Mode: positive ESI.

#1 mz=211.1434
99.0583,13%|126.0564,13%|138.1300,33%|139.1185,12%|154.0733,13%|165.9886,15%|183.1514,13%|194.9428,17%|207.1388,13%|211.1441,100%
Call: Low-mass fragments fit 126.0564 C6H8NO2+. Formula: undetermined. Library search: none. It comes off at 0.0 min.

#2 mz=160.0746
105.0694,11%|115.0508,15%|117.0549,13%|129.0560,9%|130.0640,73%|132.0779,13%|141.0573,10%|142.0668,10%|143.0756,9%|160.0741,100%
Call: Best ion formula, uncertain: C10H10NO+. A better scan would help confirm this. Confidence 0.54. It comes off at 0.8 min.
Ranked candidates for C10H9NO [M+H]+: quinolin-4-ylmethanol, OCc1ccnc2ccccc12: 26%; other: 74%
Peak formulas, by exact mass: 105.0694 C8H9+ loss of C2HNO; 130.0640 C9H8N+ loss of CH2O; 160.0741 C10H10NO+ precursor

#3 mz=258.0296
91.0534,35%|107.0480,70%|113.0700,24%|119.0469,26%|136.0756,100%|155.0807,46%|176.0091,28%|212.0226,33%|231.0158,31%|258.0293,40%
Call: Neutral losses: HCN to 231.0158, CH2O2 to 212.0226. Formula: undetermined. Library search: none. It comes off at 2.3 min.

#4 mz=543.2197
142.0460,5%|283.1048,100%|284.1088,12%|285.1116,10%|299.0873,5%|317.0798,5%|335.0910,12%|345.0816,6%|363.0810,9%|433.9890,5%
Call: Best ion formula, uncertain: C28H32N4NaO6+. A better scan would help confirm this. Confidence 0.90. It comes off at 3.2 min.
Peak formulas, by exact mass: 363.0810 C19H16NaO6+

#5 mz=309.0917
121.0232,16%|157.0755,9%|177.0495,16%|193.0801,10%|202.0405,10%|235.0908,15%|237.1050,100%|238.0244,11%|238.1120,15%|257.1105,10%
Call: Neutral losses: C2H2O3 to 235.0908, C5H8O4 to 177.0495. Formula: undetermined. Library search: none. It comes off at 3.3 min.

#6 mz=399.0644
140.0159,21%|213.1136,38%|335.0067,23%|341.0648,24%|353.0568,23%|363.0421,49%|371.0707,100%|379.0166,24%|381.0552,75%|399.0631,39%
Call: Neutral losses: 2 H2O to 363.0421, CH2O2 to 353.0568. Tentative formulas, best first: C17H16N2NaO6S+ (75% of fragment height). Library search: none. It comes off at 3.6 min.

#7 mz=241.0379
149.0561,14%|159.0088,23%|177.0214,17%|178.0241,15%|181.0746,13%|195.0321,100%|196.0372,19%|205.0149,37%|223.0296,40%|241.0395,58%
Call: Neutral losses: 2 H2O to 205.0149, CH2O2 to 195.0321, CH2O2 + H2O to 177.0214. Formula: undetermined. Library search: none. It comes off at 3.8 min.

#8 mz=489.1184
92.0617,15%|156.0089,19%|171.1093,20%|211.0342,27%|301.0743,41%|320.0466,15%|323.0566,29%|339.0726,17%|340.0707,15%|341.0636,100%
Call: Tentative formulas, best first: C19H25N2O11S+ (91% of fragment height). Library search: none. It comes off at 3.9 min.

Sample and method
Source given for the study: mixed oral bacterial isolates
Mass spectrometer: maXis
Run details: material: biofilm extract
Data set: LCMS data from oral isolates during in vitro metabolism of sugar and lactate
Keywords: oral bacteria
